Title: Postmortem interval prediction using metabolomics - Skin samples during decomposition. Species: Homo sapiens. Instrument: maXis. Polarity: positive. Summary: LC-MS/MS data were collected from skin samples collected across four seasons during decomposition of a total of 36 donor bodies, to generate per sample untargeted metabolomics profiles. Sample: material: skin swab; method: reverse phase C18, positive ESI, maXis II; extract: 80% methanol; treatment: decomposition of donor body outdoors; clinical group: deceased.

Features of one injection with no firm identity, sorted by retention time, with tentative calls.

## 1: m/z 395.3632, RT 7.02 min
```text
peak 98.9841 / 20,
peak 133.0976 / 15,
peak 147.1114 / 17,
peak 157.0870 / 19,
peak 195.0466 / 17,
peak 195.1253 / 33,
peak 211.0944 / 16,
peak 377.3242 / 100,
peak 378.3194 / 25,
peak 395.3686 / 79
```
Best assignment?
Tentative composition C29H47+. A better scan would help confirm this. Much of the strong signal is not assigned to this ion.

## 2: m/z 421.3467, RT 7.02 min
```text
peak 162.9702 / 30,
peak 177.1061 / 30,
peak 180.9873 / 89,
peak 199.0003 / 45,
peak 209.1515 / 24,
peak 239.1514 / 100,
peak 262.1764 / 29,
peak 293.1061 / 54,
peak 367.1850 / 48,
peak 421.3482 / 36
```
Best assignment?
Tentative composition C23H49O6+. A better scan would help confirm this. Much of the strong signal is not assigned to this ion.

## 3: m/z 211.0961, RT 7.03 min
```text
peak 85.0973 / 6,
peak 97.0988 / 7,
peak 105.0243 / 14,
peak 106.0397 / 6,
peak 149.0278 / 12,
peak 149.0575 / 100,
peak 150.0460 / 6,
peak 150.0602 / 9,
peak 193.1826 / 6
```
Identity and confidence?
The ion is C11H15O4+. A better scan would help confirm this. Much of the strong signal is not assigned to this ion.

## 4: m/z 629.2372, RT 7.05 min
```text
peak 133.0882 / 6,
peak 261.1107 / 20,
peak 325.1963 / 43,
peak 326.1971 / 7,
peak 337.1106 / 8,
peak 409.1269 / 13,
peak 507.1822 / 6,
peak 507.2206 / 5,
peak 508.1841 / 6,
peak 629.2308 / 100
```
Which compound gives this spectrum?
Tentative composition C36H37O10+. This ion alone may not settle the call.
Peak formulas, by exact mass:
507.1822 C32H27O6+
409.1269 C23H21O7+
325.1963 C25H25+
261.1107 C15H17O4+

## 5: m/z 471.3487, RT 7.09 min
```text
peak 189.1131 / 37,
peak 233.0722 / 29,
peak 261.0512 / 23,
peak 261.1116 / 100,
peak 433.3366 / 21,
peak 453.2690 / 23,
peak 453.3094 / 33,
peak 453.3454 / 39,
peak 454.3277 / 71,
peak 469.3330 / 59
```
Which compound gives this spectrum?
Tentative composition C30H47O4+. A better scan would help confirm this.

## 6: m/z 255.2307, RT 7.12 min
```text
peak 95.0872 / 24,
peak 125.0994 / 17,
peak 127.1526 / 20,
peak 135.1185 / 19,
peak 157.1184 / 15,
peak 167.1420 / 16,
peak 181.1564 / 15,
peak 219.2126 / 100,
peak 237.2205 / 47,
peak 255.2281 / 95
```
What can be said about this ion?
Mass differences fit H2O to 237.2205. Candidate ion formulas, none certain: C16H31O2+, score 0.83. Under C16H31O2+: fragment formulas: 237.2205 C16H29O+, 219.2126 C16H27+, 167.1420 C11H19O+, 135.1185 C10H15+, 95.0872 C7H11+. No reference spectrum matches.

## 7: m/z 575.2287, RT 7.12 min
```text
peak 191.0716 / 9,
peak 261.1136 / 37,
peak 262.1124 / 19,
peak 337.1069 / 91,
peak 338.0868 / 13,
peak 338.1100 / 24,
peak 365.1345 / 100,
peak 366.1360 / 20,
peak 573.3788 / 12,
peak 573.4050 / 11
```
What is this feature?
Tentative composition C31H36NaO9+. A better scan would help confirm this.
Peak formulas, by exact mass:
261.1136 C15H17O4+
191.0716 C11H11O3+

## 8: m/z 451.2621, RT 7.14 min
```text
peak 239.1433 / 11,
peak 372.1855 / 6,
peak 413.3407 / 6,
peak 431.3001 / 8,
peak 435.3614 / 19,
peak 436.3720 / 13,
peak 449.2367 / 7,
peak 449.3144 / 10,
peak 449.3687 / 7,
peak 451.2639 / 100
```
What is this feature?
Tentative composition C23H40NaO7+. This ion alone may not settle the call.

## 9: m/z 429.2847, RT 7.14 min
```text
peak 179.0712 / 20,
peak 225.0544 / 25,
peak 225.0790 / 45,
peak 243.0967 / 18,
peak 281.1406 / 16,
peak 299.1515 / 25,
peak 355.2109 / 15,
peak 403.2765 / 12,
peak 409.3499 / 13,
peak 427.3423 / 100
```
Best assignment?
The ion is C23H41O7+. A better scan would help confirm this. Much of the strong signal is not assigned to this ion.

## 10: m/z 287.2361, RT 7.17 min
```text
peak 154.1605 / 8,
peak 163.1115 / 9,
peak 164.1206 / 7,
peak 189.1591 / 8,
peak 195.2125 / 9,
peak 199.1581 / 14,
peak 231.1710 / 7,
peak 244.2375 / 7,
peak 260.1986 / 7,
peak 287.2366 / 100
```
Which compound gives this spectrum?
Tentative composition C20H31O+. A better scan would help confirm this.

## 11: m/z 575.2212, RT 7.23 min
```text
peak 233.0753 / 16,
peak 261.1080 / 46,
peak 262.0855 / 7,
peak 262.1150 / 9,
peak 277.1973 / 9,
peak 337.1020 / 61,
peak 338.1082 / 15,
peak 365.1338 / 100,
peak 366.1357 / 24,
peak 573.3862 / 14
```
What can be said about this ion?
C31H36NaO9+; most likely C31H36O9 as [M+Na]+. No structure assigned.
Peak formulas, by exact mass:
365.1338 C20H22NaO5+
337.1020 C18H18NaO5+
277.1973 C21H25+
261.1080 C13H18NaO4+

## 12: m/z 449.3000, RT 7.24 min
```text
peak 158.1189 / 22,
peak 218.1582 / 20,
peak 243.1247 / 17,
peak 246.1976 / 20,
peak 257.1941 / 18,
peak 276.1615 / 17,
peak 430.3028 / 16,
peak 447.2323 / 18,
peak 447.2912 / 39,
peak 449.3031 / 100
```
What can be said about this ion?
Tentative composition C28H42NaO3+. This ion alone may not settle the call. Much of the strong signal is not assigned to this ion.

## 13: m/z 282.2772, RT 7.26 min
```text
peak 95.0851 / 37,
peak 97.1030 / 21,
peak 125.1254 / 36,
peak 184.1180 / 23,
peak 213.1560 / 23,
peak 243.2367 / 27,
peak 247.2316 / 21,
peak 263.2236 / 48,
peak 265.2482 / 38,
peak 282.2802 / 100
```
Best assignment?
Tentative composition C18H36NO+. A better scan would help confirm this. Much of the strong signal is not assigned to this ion.

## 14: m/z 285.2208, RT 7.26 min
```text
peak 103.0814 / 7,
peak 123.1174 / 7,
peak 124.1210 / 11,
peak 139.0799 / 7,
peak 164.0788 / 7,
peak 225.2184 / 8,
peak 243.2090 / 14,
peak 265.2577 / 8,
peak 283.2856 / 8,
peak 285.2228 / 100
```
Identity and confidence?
Mass differences fit C2H2O to 243.2090. Fragments with one fitting formula: 123.1174 C9H15+. No confident formula. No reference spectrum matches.

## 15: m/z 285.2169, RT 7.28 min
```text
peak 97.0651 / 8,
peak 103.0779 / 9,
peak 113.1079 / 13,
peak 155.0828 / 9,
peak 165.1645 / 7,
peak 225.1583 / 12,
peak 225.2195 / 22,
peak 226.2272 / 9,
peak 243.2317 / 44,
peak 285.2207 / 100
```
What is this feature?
The ion is C18H30NaO+. This ion alone may not settle the call.

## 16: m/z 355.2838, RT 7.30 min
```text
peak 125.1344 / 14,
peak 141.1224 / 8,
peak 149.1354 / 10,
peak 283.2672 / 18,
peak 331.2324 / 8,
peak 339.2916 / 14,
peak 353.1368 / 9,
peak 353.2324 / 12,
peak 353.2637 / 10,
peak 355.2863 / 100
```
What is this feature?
Tentative composition C21H39O4+. A better scan would help confirm this.

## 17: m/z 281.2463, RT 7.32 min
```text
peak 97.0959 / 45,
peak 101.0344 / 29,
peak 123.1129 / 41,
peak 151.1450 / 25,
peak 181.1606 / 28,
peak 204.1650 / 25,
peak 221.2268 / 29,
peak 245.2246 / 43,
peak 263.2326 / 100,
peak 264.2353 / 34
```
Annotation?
Tentative composition C18H33O2+. Much of the strong signal is not assigned to this ion.

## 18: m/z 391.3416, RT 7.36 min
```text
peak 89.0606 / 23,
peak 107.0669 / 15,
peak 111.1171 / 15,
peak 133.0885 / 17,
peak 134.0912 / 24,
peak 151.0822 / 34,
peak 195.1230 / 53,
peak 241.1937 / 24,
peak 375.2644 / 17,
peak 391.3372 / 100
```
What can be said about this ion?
Fragments with one fitting formula: 111.1171 C8H15+, 89.0606 C4H9O2+. No confident formula. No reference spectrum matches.

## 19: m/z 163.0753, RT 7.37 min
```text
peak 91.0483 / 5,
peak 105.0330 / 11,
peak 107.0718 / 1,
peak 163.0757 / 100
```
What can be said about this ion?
The ion is C10H11O2+. A better scan would help confirm this.
Possible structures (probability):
Allyl benzoate, C=CCOC(=O)c1ccccc1 as [M+H]+, p=0.34
Benzoylacetone, CC(=O)CC(=O)c1ccccc1 as [M+H]+, p=0.10
3-hydroxypropyl benzoate, O=C(OCCCO)c1ccccc1 as [M+H-H2O]+, p=0.05
other, p=0.51
Peak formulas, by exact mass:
163.0757 precursor
105.0330 C7H5O+

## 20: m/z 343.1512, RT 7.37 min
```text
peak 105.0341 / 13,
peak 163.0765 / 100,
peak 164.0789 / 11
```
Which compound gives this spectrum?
[M+H]+ of C20H22O5; probably Di(propylene glycol) dibenzoate, CC(COCC(C)OC(=O)c1ccccc1)OC(=O)c1ccccc1 or a near isomer. A better scan would help confirm this.
Possible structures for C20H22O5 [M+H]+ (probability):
Di(propylene glycol) dibenzoate, CC(COCC(C)OC(=O)c1ccccc1)OC(=O)c1ccccc1, p=0.47
3-(3-benzoyloxypropoxy)propyl benzoate, O=C(OCCCOCCCOC(=O)c1ccccc1)c1ccccc1, p=0.07
2-(2-benzoyloxypropoxy)propyl benzoate, CC(COC(=O)c1ccccc1)OCC(C)OC(=O)c1ccccc1, p=0.06
other, p=0.40
Peak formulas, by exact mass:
163.0765 C10H11O2+
105.0341 C7H5O+

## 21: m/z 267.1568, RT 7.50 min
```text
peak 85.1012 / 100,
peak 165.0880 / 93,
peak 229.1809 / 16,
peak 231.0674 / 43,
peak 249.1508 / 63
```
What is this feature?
Tentative composition C15H23O4+.
Possible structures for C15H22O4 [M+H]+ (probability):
CC(C)=CCC1=C(O)C(C(=O)CC(C)C)=C(O)C1O, p=0.16
other, p=0.84
Peak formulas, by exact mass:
249.1508 C15H21O3+
85.1012 C6H13+

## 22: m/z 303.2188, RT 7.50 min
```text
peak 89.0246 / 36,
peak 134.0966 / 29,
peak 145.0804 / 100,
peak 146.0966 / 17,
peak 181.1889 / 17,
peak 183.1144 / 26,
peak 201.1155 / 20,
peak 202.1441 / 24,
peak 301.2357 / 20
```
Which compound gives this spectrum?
Tentative composition C16H31O5+. A better scan would help confirm this. Much of the strong signal is not assigned to this ion.

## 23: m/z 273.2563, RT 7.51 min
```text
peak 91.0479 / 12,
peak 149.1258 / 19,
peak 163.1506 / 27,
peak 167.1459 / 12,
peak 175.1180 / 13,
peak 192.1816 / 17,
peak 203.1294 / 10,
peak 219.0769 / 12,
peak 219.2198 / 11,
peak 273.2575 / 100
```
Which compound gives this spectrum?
Tentative composition C20H33+. A better scan would help confirm this. Much of the strong signal is not assigned to this ion.

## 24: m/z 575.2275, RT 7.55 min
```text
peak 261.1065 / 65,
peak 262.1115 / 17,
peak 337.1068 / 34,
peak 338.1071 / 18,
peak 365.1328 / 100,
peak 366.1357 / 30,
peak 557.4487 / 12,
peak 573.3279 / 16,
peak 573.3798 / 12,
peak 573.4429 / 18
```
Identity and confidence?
Tentative composition C31H36NaO9+. A better scan would help confirm this.

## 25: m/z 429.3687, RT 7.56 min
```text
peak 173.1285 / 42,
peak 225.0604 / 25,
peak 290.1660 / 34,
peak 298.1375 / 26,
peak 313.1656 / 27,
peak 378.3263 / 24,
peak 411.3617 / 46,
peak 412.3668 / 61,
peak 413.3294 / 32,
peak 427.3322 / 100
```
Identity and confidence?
Tentative composition C29H49O2+. A better scan would help confirm this. Much of the strong signal is not assigned to this ion.

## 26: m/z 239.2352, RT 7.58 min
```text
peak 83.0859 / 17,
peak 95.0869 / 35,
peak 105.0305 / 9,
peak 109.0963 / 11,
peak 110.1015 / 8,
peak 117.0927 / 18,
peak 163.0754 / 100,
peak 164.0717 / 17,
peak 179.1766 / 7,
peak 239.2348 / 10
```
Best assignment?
The ion is C16H31O+. A better scan would help confirm this. Much of the strong signal is not assigned to this ion.

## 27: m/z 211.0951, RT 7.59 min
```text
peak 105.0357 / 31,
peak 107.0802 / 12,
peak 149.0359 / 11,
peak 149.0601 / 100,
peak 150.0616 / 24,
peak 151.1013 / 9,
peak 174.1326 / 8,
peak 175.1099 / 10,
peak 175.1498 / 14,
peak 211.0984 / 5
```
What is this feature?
[M+H]+ of C11H14O4, probably 2-(2-Hydroxyethoxy)ethyl benzoate, O=C(OCCOCCO)c1ccccc1. A better scan would help confirm this.
Possible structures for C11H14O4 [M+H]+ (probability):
2-(2-Hydroxyethoxy)ethyl benzoate, O=C(OCCOCCO)c1ccccc1, p=0.76
other, p=0.24
Peak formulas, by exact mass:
211.0984 precursor
149.0601 C9H9O2+

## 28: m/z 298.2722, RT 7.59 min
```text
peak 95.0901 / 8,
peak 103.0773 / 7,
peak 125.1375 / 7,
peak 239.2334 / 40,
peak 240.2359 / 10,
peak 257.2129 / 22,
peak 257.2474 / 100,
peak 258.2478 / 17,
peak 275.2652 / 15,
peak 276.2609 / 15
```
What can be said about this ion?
Tentative composition C18H36NO2+. Much of the strong signal is not assigned to this ion.

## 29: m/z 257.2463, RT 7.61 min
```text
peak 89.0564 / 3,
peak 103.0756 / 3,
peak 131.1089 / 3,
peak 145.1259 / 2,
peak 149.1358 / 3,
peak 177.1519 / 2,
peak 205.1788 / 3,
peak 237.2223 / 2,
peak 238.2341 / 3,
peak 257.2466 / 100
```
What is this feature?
The ion is C16H33O2+.

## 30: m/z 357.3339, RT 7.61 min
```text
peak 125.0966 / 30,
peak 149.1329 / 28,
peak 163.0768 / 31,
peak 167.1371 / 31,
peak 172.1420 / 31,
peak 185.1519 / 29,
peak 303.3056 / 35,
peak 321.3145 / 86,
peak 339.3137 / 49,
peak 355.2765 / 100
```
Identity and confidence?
Tentative composition C22H45O3+. A better scan would help confirm this. Much of the strong signal is not assigned to this ion.

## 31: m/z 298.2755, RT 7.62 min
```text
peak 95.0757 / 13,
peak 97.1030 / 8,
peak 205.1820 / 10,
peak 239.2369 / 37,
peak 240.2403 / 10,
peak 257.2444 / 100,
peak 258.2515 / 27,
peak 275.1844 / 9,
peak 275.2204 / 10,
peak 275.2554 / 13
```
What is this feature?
The ion is C18H36NO2+. A better scan would help confirm this. Much of the strong signal is not assigned to this ion.

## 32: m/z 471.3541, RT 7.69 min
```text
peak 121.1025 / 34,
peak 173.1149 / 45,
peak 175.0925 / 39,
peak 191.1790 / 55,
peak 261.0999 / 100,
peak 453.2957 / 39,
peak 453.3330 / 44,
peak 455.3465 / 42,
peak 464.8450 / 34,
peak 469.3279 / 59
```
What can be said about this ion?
Fragments with one fitting formula: 121.1025 C9H13+. No confident formula. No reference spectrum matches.

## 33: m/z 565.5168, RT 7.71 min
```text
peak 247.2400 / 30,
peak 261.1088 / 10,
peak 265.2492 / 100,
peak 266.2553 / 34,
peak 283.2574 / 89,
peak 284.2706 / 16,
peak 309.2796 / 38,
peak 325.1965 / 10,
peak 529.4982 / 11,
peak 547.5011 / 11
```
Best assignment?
The ion is C36H69O4+. A better scan would help confirm this. Much of the strong signal is not assigned to this ion.

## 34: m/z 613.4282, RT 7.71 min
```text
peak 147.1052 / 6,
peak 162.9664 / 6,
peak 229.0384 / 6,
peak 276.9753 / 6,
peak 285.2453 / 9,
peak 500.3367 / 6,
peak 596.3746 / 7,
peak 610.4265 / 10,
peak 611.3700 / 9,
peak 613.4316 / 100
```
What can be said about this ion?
Tentative composition C32H62NaO9+. This ion alone may not settle the call.
